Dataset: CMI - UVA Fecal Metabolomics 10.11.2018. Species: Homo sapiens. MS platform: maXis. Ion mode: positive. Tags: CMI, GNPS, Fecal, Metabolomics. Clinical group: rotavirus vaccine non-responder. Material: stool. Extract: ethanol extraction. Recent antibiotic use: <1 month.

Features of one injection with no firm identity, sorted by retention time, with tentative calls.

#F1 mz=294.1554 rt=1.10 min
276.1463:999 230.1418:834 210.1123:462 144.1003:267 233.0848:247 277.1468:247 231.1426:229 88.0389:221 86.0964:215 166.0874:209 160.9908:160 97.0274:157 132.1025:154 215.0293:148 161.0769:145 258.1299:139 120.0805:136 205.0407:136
Ion C12H24NO7+, likely [M+H]+ of C12H23NO7; structure open.

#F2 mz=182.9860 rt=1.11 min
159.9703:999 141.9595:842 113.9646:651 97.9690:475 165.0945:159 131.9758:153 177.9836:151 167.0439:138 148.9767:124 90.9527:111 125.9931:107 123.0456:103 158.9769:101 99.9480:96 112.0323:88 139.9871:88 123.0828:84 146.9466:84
Reads as inorganic or metal-containing ion. A better scan would help confirm this. Estimated probability 0.78.

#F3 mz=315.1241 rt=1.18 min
149.0607:999[C9H9O2+ (*CCOC(=O)c1ccccc1)] 105.0340:282[C7H5O+ benzoyl] 150.0649:103 77.0395:31
[M+H]+ of C18H18O5, probably Diethylene glycol dibenzoate, O=C(OCCOCCOC(=O)c1ccccc1)c1ccccc1. Estimated probability 0.84.
Possible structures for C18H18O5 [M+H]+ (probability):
- Diethylene glycol dibenzoate, O=C(OCCOCCOC(=O)c1ccccc1)c1ccccc1 (0.84)
- other (0.16)

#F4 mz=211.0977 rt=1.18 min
149.0604:999[C9H9O2+ (*CCOC(=O)c1ccccc1)] 105.0337:562[C7H5O+ benzoyl] 108.9865:104 150.0666:67 106.0365:64 189.0140:52 110.0606:51 78.0411:50 112.0301:50 83.9741:48 135.9841:48 149.0316:48 104.0105:47 185.0325:46 84.9601:42 121.0757:42 104.0689:41 163.0154:39
[M+H]+ of C11H14O4, probably 2-(2-Hydroxyethoxy)ethyl benzoate, O=C(OCCOCCO)c1ccccc1. Class: Benzene and substituted derivatives. A better scan would help confirm this. Estimated probability 0.76.
Possible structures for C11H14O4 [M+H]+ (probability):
- 2-(2-Hydroxyethoxy)ethyl benzoate, O=C(OCCOCCO)c1ccccc1 (0.76)
- other (0.24)

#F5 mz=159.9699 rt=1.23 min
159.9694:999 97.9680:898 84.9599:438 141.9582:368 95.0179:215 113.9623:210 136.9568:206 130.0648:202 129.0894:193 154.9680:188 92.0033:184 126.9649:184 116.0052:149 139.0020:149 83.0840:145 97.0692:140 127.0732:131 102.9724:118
Tentative composition C4H2NO4S+. A better scan would help confirm this.

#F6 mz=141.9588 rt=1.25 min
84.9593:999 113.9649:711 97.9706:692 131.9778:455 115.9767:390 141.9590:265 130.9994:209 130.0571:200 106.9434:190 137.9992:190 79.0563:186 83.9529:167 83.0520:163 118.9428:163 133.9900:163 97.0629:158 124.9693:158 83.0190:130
Reads as inorganic or metal-containing ion. Estimated probability 0.80.

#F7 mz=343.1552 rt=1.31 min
163.0770:999[C10H11O2+] 105.0336:419[C7H5O+] 164.0798:140 77.0404:51 249.9944:33
Tentatively Di(propylene glycol) dibenzoate, CC(COCC(C)OC(=O)c1ccccc1)OC(=O)c1ccccc1 or a related isomer (C20H22O5, [M+H]+). A better scan would help confirm this. Estimated probability 0.69.
Possible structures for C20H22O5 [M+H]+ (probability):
- Di(propylene glycol) dibenzoate, CC(COCC(C)OC(=O)c1ccccc1)OC(=O)c1ccccc1 (0.39)
- 2-(2-benzoyloxypropoxy)propyl benzoate, CC(COC(=O)c1ccccc1)OCC(C)OC(=O)c1ccccc1 (0.20)
- 3-(3-benzoyloxypropoxy)propyl benzoate, O=C(OCCCOCCCOC(=O)c1ccccc1)c1ccccc1 (0.09)
- 3-(2-benzoyloxypropoxy)propyl benzoate, CC(COCCCOC(=O)c1ccccc1)OC(=O)c1ccccc1 (0.03)
- other (0.29)

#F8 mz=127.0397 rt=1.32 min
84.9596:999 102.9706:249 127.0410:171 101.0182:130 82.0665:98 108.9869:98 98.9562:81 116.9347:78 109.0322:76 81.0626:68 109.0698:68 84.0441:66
Tentative composition C6H7O3+. A better scan would help confirm this. Some main peaks are unassigned, so the spectrum may be mixed.

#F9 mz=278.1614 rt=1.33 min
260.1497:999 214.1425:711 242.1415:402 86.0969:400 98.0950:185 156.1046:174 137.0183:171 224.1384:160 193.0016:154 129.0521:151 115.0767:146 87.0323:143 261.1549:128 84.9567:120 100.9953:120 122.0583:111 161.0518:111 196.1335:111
Tentative composition C12H24NO6+.

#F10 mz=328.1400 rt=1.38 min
310.1276:999[C15H20NO6+ (loss of H2O)] 292.1139:420 149.0580:343 264.1205:211 244.0952:188 132.0808:182[C9H10N+] 120.0816:151[C8H10N+] 91.0566:149 124.0392:143[C6H6NO2+] 105.0371:130 174.0901:128 178.0880:112[C10H12NO2+] 130.0749:101 105.0727:99 311.1369:99 87.0314:91 209.1084:89 155.0886:87
Ion C15H22NO7+, likely [M+H]+ of C15H21NO7; structure open. Estimated probability 0.83.
Possible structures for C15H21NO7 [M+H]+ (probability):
- O=CC(NC(Cc1ccccc1)C(=O)O)C(O)C(O)C(O)CO (0.15)
- other (0.85)

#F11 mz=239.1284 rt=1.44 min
105.0350:999[C7H5O+] 163.0762:917[C10H11O2+ (loss of C3H8O2)] 161.0005:165 185.0392:152 181.0908:140 155.1607:130 84.0783:127 197.0730:127 153.9765:117 221.1911:114 168.9809:111 212.0753:111 132.9028:108 182.0489:108 153.0171:101 174.9911:101 153.9568:95 171.0130:92
Ion C13H19O4+, likely [M+H]+ of C13H18O4; structure open. Class: Benzene and substituted derivatives. Estimated probability 0.75.
Possible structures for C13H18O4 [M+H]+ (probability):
- 2-(2-ethoxyethoxy)ethyl benzoate, CCOCCOCCOC(=O)c1ccccc1 (0.14)
- 2-(2-hydroxypropoxy)propyl benzoate, CC(O)COC(C)COC(=O)c1ccccc1 (0.06)
- 2-(1-hydroxypropan-2-yloxy)propyl benzoate, CC(CO)OC(C)COC(=O)c1ccccc1 (0.04)
- other (0.76)

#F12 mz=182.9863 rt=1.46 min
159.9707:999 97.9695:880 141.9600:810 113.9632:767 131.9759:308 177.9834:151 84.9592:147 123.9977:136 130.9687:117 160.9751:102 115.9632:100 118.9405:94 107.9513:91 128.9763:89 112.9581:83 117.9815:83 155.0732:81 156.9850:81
Reads as inorganic or metal-containing ion. Estimated probability 0.80.

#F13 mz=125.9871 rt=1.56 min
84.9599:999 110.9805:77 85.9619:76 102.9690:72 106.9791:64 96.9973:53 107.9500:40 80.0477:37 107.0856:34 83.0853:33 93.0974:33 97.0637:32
Reads as calcium adduct ion (CaC3H4NO2+). Estimated probability 0.65.

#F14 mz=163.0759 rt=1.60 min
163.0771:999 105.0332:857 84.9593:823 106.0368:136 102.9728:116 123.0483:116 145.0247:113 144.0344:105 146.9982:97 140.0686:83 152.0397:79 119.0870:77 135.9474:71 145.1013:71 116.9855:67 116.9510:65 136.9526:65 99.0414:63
Ion C10H11O2+, likely [M+H]+ of C10H10O2; structure open.

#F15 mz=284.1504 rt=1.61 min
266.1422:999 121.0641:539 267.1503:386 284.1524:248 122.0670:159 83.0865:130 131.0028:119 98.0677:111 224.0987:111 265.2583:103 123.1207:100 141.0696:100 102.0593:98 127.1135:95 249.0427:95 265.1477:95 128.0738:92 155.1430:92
Tentative composition C14H22NO5+. A better scan would help confirm this.
